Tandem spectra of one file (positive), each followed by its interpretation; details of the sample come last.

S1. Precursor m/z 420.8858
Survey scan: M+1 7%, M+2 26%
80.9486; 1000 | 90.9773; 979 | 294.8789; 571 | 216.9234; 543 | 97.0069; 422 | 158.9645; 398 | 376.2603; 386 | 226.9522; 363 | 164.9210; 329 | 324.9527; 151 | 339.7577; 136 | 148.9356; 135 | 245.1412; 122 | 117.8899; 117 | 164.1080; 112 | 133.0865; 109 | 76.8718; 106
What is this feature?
Likely inorganic or metal-containing ion. Retention time: 0.3 min. CE 27.5.

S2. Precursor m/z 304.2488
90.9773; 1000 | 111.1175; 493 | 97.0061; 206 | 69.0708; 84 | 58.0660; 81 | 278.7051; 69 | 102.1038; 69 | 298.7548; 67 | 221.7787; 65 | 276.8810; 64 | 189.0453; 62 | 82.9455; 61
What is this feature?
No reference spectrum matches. No formula scored well. Low-mass fragments fit 111.1175 C8H15+, 69.0708 C5H9+, 58.0660 C3H8N+. The spectrum may be mixed. Retention time: 0.4 min. CE 27.5.

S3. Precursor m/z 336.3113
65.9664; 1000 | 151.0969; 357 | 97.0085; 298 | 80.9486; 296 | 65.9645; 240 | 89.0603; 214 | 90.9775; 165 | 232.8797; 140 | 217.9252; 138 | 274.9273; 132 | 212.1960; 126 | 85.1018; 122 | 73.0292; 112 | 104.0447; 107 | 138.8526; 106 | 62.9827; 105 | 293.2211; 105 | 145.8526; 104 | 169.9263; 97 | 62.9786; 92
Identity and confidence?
Best ion formula, uncertain: C18H42NO4+. This scan alone may not settle the call. Much of the strong signal is not assigned to this ion. The spectrum may be mixed. Retention time: 0.4 min. CE 27.5.

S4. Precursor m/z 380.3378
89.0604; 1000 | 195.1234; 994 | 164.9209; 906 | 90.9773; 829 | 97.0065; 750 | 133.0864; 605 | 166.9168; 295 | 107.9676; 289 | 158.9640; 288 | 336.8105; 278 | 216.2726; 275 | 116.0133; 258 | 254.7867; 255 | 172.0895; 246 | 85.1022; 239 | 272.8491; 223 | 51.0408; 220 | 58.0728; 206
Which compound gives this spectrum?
Tentatively 3,6,9,12-Tetraoxatetracosan-1-ol, CCCCCCCCCCCCOCCOCCOCCOCCO or a related isomer (C20H42O5, [M+NH4]+). Much of the strong signal is not assigned to this ion. The spectrum may be mixed. Retention time: 0.4 min. CE 27.5.

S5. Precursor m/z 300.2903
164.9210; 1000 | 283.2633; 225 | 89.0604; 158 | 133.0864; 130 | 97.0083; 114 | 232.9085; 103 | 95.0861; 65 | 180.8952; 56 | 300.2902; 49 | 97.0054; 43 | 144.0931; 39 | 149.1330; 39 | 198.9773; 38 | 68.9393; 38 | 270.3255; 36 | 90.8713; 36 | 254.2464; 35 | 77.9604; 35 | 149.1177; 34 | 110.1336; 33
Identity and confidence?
Best ion formula, uncertain: C18H38NO2+. Much of the strong signal is not assigned to this ion. The spectrum may be mixed. Retention time: 0.4 min. CE 27.5.

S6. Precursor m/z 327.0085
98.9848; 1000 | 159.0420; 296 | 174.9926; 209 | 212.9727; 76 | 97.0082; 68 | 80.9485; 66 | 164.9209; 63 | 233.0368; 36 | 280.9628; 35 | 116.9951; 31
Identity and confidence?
Best ion formula, uncertain: C9H19Cl3O4P+. The spectrum may be mixed. Retention time: 0.4 min. CE 27.5.

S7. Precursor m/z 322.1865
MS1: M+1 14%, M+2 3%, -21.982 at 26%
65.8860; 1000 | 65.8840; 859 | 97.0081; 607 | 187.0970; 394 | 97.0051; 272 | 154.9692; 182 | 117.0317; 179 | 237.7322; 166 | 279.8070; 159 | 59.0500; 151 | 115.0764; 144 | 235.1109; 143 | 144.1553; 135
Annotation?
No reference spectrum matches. No formula scored well. Low-mass fragments fit 115.0764 C6H11O2+, 59.0500 C3H7O+. Retention time: 0.4 min. CE 27.5.

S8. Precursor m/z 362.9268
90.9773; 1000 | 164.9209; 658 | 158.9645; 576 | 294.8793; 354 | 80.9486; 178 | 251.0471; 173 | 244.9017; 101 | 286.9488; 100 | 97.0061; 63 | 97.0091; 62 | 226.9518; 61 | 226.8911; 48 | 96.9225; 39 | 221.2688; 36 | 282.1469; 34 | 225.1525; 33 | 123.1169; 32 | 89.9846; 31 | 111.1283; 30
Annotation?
Likely inorganic or metal-containing ion. The spectrum may be mixed. Retention time: 0.4 min. CE 27.5.

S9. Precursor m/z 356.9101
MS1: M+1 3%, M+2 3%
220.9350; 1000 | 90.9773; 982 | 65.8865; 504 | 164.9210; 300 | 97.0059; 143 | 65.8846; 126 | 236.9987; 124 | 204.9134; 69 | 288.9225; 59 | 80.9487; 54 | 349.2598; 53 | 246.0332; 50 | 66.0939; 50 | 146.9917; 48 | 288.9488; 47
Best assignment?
Likely inorganic or metal-containing ion. Retention time: 0.4 min. CE 27.5.

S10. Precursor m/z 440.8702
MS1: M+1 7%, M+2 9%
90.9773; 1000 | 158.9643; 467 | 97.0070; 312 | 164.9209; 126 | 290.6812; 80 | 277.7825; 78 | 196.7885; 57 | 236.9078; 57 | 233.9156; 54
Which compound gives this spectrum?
Likely inorganic or metal-containing ion. Retention time: 0.5 min. CE 27.5.

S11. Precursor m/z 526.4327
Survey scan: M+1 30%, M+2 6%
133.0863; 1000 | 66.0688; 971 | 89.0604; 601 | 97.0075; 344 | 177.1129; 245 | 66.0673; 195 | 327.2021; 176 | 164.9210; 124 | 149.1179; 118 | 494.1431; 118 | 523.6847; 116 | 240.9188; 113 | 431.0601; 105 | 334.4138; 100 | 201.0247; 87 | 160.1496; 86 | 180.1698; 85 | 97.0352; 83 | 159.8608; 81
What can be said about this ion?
Likely formula C27H56O8 ([M+NH4]+, ion C27H60NO8+). Class: Organooxygen compounds. This scan alone may not settle the call. Retention time: 0.5 min. CE 27.5.
Structure candidates for C27H56O8 [M+NH4]+, most likely first: CCCCCCCCCCCCCOCCOCCOCCOCCOCCOCCOCCO 0.22; CC(C)CCCCCCCCCCOCCOCCOCCOCCOCCOCCOCCO 0.06; CCCCCCCCCCCC(C)OCCOCCOCCOCCOCCOCCOCCO (in silico) 0.03; something else 0.69
Peak assignments: 149.1179 = C7H17O3+; 327.2021 = C14H31O8+ (loss of C13H29N)

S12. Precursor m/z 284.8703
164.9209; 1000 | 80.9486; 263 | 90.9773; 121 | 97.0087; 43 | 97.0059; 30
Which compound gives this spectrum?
Likely inorganic or metal-containing ion. The spectrum may be mixed. Retention time: 0.5 min. CE 27.5.

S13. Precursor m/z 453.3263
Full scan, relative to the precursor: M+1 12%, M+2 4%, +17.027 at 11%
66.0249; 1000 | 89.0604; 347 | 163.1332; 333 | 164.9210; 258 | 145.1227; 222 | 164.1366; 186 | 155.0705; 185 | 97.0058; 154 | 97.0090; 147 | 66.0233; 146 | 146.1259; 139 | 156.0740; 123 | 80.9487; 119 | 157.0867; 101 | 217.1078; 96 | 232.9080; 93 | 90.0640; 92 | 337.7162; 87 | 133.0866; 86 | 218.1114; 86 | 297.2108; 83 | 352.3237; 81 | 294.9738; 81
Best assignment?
Ion formula C22H46NO8+; adduct and structure open. The selected precursor is its M+1 isotope peak. Retention time: 0.5 min. CE 27.5.

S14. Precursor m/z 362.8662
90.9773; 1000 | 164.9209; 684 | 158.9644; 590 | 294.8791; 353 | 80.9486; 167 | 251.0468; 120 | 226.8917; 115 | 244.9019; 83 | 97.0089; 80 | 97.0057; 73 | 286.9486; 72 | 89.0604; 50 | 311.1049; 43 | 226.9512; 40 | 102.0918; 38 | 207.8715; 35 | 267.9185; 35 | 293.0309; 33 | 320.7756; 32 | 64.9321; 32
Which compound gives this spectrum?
Likely inorganic or metal-containing ion. The spectrum may be mixed. Retention time: 0.5 min. CE 27.5.

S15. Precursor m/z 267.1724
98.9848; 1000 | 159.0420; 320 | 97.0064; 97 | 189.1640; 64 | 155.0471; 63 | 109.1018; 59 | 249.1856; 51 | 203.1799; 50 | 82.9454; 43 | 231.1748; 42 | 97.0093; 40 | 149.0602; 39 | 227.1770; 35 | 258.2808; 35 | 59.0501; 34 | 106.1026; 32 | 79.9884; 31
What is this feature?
[M+H]+ of C12H27O4P; best candidate, uncertain: Tributyl phosphate, CCCCOP(=O)(OCCCC)OCCCC. This scan alone may not settle the call. The spectrum may be mixed. Retention time: 0.5 min. CE 27.5.
Structure candidates for C12H27O4P [M+H]+, most likely first: Tributyl phosphate, CCCCOP(=O)(OCCCC)OCCCC 0.55; Triisobutyl phosphate, CC(C)COP(=O)(OCC(C)C)OCC(C)C 0.05; something else 0.40
Peak assignments: 98.9848 = H4O4P+ (loss of C12H24); 109.1018 = C8H13+ (loss of C4H15O4P); 155.0471 = C4H12O4P+ (loss of C8H16)

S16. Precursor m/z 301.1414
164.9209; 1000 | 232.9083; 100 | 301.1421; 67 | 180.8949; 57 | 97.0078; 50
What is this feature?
Ion formula C16H22NaO4+; adduct and structure open. This ion alone may not settle the call. Much of the strong signal is not assigned to this ion. The spectrum may be mixed. Retention time: 0.5 min. CE 27.5.

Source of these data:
Source: Homo sapiens
Acquired on: Thermo Q Exactive Orbitrap
Study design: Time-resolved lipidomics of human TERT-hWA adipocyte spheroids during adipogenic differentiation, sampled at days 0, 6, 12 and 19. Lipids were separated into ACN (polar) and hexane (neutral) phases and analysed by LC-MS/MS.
Time: day 12
Treatment: adipogenic differentiation cocktail
Material: Adipocyte spheroids
Extract: hexane phase
Strain: TERT-hWA
Method: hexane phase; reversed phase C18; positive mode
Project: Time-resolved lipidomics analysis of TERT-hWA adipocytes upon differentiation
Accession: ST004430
